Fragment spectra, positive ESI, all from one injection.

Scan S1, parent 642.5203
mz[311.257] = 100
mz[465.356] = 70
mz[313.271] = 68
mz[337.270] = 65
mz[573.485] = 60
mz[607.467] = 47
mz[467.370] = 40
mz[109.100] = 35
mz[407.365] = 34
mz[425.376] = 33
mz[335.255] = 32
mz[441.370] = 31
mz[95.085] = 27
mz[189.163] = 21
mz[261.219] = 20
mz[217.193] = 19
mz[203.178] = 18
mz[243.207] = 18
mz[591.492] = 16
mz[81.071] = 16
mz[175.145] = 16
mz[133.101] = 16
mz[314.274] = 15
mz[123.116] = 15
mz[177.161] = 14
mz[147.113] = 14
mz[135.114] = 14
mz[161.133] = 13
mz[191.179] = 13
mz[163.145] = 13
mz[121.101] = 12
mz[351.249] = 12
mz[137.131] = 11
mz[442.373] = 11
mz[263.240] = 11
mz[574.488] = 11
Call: Fragments with one fitting formula: 137.131 C10H17+, 123.116 C9H15+, 109.100 C8H13+, 95.085 C7H11+. Ranked ion formulas (unconfirmed): C37H73NO5P+ 0.21. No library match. Retention time: 1024 s.

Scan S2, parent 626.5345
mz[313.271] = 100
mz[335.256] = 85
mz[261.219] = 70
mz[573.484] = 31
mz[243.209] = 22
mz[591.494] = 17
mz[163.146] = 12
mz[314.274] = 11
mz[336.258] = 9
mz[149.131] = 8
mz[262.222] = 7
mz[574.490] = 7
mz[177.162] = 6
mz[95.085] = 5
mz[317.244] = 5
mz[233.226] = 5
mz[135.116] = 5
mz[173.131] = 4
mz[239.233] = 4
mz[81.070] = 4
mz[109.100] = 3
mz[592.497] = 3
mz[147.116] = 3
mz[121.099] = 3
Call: Best ion formula, uncertain: C37H72NO6+. Retention time: 1025 s.
Annotated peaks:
m/z 95.085 C7H11+
m/z 135.116 C10H15+
m/z 173.131 C13H17+
m/z 177.162 C13H21+
m/z 233.226 C17H29+
m/z 243.209 C18H27+
m/z 261.219 C18H29O+
m/z 313.271 C19H37O3+
m/z 335.256 C21H35O3+
m/z 573.484 C37H65O4+
m/z 591.494 C37H67O5+

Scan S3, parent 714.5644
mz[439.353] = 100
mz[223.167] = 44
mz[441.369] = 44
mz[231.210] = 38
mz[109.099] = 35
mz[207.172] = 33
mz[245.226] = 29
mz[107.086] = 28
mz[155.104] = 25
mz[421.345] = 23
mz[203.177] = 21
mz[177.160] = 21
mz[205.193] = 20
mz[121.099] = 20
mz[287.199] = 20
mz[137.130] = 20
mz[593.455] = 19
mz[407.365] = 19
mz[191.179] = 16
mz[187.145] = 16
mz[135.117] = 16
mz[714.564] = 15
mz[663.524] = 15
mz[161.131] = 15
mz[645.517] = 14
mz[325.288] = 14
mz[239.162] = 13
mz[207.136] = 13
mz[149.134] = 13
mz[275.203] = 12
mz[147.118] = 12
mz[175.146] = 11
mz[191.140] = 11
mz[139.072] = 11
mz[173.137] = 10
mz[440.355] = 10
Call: Best ion formula, uncertain: C44H76NO6+. Retention time: 1027 s.
Annotated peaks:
m/z 107.086 C8H11+
m/z 135.117 C10H15+
m/z 191.179 C14H23+
m/z 203.177 C15H23+
m/z 205.193 C15H25+
m/z 207.136 C13H19O2+
m/z 207.172 C14H23O+
m/z 231.210 C17H27+
m/z 239.162 C14H23O3+
m/z 245.226 C18H29+
m/z 287.199 C19H27O2+
m/z 325.288 C24H37+
m/z 407.365 C30H47+
m/z 421.345 C30H45O+
m/z 439.353 C30H47O2+
m/z 441.369 C30H49O2+
m/z 714.564 precursor

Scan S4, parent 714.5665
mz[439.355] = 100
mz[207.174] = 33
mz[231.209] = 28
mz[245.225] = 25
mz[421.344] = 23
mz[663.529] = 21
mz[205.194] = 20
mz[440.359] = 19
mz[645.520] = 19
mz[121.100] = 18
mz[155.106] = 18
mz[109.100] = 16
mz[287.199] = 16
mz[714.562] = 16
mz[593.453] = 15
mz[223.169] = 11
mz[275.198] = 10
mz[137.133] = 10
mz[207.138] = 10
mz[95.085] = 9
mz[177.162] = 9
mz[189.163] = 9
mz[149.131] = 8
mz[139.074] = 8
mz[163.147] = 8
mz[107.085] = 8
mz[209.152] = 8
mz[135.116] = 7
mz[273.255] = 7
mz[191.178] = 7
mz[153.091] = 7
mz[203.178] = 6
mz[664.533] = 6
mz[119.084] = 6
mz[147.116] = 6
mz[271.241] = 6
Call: Best ion formula, uncertain: C44H76NO6+. Retention time: 1030 s.
Annotated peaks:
m/z 95.085 C7H11+
m/z 107.085 C8H11+
m/z 109.100 C8H13+
m/z 135.116 C10H15+
m/z 137.133 C10H17+
m/z 147.116 C11H15+
m/z 153.091 C9H13O2+
m/z 155.106 C9H15O2+
m/z 163.147 C12H19+
m/z 177.162 C13H21+
m/z 189.163 C14H21+
m/z 191.178 C14H23+
m/z 203.178 C15H23+
m/z 205.194 C15H25+
m/z 207.138 C13H19O2+
m/z 207.174 C14H23O+
m/z 209.152 C13H21O2+
m/z 223.169 C14H23O2+
m/z 231.209 C17H27+
m/z 245.225 C18H29+
m/z 271.241 C20H31+
m/z 273.255 C20H33+
m/z 275.198 C18H27O2+
m/z 287.199 C19H27O2+
m/z 421.344 C30H45O+
m/z 439.355 C30H47O2+
m/z 714.562 precursor

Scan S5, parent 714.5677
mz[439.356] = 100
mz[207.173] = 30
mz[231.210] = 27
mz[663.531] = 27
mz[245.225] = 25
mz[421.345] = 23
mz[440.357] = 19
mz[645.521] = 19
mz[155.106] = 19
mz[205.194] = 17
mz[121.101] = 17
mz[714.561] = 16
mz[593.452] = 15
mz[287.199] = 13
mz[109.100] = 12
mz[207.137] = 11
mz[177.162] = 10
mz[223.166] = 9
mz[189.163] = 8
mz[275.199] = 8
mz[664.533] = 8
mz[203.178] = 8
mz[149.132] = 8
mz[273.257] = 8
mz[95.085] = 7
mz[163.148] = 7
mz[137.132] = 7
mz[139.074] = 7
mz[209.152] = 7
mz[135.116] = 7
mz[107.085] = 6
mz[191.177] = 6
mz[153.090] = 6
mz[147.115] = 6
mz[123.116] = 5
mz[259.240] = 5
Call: Best ion formula, uncertain: C44H76NO6+. Retention time: 1031 s.
Annotated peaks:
m/z 95.085 C7H11+
m/z 107.085 C8H11+
m/z 109.100 C8H13+
m/z 123.116 C9H15+
m/z 135.116 C10H15+
m/z 137.132 C10H17+
m/z 139.074 C8H11O2+
m/z 147.115 C11H15+
m/z 153.090 C9H13O2+
m/z 155.106 C9H15O2+
m/z 163.148 C12H19+
m/z 177.162 C13H21+
m/z 189.163 C14H21+
m/z 203.178 C15H23+
m/z 205.194 C15H25+
m/z 207.137 C13H19O2+
m/z 207.173 C14H23O+
m/z 209.152 C13H21O2+
m/z 231.210 C17H27+
m/z 245.225 C18H29+
m/z 259.240 C19H31+
m/z 273.257 C20H33+
m/z 275.199 C18H27O2+
m/z 287.199 C19H27O2+
m/z 421.345 C30H45O+
m/z 439.356 C30H47O2+
m/z 714.561 precursor

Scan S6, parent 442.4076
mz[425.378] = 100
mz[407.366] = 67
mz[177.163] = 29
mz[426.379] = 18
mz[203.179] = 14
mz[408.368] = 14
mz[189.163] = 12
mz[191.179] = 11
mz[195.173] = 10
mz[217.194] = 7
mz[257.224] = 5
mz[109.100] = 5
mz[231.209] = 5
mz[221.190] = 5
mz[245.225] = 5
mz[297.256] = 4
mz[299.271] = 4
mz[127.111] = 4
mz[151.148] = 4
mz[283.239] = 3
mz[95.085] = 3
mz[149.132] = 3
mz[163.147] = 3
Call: Fragments with one fitting formula: 109.100 C8H13+. Ranked ion formulas (unconfirmed): C27H56NOS+ 0.37. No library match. Retention time: 1037 s.

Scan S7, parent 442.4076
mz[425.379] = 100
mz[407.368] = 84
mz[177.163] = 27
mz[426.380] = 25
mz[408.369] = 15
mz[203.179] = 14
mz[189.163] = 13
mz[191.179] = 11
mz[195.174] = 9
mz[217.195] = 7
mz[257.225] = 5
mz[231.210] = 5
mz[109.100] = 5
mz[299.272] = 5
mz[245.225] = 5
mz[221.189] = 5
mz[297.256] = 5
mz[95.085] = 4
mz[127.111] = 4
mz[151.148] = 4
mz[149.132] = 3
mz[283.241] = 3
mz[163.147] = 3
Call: Neutral losses: NH3 to 425.379, H2O + NH3 to 407.368. Ranked ion formulas (unconfirmed): C27H56NOS+ 0.46. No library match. Retention time: 1037 s.

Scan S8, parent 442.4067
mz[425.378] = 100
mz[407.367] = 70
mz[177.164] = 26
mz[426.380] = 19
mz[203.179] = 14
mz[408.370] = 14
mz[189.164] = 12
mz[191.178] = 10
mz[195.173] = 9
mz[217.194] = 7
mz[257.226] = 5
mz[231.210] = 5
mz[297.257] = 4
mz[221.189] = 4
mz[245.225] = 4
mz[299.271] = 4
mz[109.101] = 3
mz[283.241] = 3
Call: Neutral losses: NH3 to 425.378, H2O + NH3 to 407.367. Ranked ion formulas (unconfirmed): C27H56NOS+ 0.19. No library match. Retention time: 1040 s.

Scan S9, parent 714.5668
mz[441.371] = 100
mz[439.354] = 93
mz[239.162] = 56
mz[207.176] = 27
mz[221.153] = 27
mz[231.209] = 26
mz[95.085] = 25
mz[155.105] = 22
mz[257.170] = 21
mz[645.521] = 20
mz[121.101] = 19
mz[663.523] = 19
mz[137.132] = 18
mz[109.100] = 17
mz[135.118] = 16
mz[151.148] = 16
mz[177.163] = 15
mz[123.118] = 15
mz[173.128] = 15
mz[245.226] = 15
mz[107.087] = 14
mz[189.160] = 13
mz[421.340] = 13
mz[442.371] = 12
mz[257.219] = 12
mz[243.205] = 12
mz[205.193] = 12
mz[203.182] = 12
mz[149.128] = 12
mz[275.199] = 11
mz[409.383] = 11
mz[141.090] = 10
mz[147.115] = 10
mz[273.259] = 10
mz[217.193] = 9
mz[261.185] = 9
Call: Ranked ion formulas (unconfirmed): C44H76NO6+ 0.56. The first would be C44H72O6 as [M+NH4]+. Assuming C44H76NO6+: peaks explained: 441.371 C30H49O2+, 439.354 C30H47O2+, 409.383 C30H49+, 275.199 C18H27O2+, 261.185 C17H25O2+, 245.226 C18H29+, 239.162 C14H23O3+, 231.209 C17H27+, 221.153 C14H21O2+, 217.193 C16H25+, 205.193 C15H25+, 177.163 C13H21+, 155.105 C9H15O2+, 151.148 C11H19+, 147.115 C11H15+, 141.090 C8H13O2+, 137.132 C10H17+, 109.100 C8H13+, 95.085 C7H11+. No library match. Retention time: 1041 s.

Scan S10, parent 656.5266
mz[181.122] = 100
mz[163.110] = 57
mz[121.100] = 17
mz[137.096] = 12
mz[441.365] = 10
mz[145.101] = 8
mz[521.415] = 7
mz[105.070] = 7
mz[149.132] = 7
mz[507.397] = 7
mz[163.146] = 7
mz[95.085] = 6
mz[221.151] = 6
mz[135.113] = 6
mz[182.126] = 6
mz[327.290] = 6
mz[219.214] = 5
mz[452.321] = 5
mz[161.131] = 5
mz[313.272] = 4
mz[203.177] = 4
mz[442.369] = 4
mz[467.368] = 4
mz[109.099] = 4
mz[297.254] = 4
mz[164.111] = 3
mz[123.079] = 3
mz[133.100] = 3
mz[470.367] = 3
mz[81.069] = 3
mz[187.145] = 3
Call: Fragments with one fitting formula: 145.101 C11H13+, 137.096 C9H13O+, 95.085 C7H11+. No formula scored well. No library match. Retention time: 1044 s.

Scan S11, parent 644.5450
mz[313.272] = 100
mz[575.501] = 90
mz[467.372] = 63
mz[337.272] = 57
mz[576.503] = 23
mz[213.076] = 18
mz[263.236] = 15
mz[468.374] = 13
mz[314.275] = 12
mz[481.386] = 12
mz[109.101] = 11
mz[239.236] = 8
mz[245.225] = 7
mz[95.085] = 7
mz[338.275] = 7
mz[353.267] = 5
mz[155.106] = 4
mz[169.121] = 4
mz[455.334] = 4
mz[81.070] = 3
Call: Best ion formula, uncertain: C37H74NO7+. Retention time: 1046 s.

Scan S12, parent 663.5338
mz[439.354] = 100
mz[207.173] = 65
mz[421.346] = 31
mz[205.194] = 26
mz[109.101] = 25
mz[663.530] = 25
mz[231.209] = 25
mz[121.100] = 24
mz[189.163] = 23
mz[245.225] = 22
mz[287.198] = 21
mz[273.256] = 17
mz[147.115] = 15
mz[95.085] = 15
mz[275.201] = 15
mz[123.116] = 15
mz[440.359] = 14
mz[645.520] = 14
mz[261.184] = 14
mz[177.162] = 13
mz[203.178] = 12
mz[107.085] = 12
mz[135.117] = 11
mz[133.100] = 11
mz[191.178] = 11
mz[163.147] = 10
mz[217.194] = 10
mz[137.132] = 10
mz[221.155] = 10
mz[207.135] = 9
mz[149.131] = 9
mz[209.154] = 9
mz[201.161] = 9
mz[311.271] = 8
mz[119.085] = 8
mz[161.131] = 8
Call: Neutral losses: H2O to 645.520. Ranked ion formulas (unconfirmed): C44H71O4+ 0.79. The first would be C44H70O4 as [M+H]+. Assuming C44H71O4+: fragment formulas: 645.520 C44H69O3+, 439.354 C30H47O2+, 421.346 C30H45O+, 311.271 C23H35+, 287.198 C19H27O2+, 275.201 C18H27O2+, 273.256 C20H33+, 261.184 C17H25O2+, 245.225 C18H29+, 231.209 C17H27+, 217.194 C16H25+, 209.154 C13H21O2+, 207.173 C14H23O+, 205.194 C15H25+, 203.178 C15H23+, 191.178 C14H23+, 189.163 C14H21+, 177.162 C13H21+, 163.147 C12H19+, 137.132 C10H17+, 123.116 C9H15+, 119.085 C9H11+, 109.101 C8H13+, 107.085 C8H11+, 95.085 C7H11+. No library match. Retention time: 1046 s.

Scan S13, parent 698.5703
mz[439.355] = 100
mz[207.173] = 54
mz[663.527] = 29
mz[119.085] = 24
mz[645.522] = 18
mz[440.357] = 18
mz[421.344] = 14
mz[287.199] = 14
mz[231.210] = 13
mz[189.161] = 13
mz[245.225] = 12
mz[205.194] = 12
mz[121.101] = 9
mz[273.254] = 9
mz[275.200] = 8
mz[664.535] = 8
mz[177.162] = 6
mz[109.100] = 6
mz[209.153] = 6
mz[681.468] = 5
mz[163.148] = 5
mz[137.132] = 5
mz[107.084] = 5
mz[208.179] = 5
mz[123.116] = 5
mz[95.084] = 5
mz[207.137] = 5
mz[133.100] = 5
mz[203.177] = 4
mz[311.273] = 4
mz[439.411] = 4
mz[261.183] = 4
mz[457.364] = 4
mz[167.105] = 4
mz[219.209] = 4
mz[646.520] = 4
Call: Likely formula C44H72O5 ([M+NH4]+, ion C44H76NO5+). Retention time: 1047 s.
Annotated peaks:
m/z 95.084 C7H11+
m/z 107.084 C8H11+
m/z 109.100 C8H13+
m/z 119.085 C9H11+
m/z 123.116 C9H15+
m/z 137.132 C10H17+
m/z 163.148 C12H19+
m/z 205.194 C15H25+
m/z 207.137 C13H19O2+
m/z 207.173 C14H23O+
m/z 209.153 C13H21O2+
m/z 231.210 C17H27+
m/z 245.225 C18H29+
m/z 275.200 C18H27O2+
m/z 287.199 C19H27O2+
m/z 311.273 C23H35+
m/z 421.344 C30H45O+
m/z 439.355 C30H47O2+
m/z 645.522 C44H69O3+

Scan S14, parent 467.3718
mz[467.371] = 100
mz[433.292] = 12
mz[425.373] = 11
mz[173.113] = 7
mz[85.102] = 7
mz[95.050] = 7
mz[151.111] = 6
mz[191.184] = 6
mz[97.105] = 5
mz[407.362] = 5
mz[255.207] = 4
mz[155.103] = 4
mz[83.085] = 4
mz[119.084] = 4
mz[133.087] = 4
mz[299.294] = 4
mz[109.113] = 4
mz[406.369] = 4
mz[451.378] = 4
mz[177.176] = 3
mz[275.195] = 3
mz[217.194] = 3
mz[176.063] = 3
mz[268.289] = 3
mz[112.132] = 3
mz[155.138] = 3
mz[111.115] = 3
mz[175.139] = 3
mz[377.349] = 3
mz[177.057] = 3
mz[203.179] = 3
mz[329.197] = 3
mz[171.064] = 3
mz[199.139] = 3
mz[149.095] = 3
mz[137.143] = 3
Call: Fragments with one fitting formula: 151.111 C10H15O+, 85.102 C6H13+, 83.085 C6H11+. No formula scored well. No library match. Retention time: 1048 s.

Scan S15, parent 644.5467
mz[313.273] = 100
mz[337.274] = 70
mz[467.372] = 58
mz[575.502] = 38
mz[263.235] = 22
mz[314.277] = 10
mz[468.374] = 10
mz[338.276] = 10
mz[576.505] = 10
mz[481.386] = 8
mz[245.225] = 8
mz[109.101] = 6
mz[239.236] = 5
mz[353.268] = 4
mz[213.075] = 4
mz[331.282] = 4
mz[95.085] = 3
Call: Best ion formula, uncertain: C37H74NO7+. Retention time: 1049 s.
Annotated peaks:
m/z 109.101 C8H13+
m/z 213.075 C10H13O5+
m/z 239.236 C16H31O+
m/z 245.225 C18H29+
m/z 263.235 C18H31O+
m/z 313.273 C19H37O3+
m/z 337.274 C21H37O3+
m/z 353.268 C21H37O4+

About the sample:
Organism: Euphorbia myrsinites
MS platform: Maxis II q-TOF
Preparation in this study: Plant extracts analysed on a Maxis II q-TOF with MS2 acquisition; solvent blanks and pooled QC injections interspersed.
Project: Various plant parts
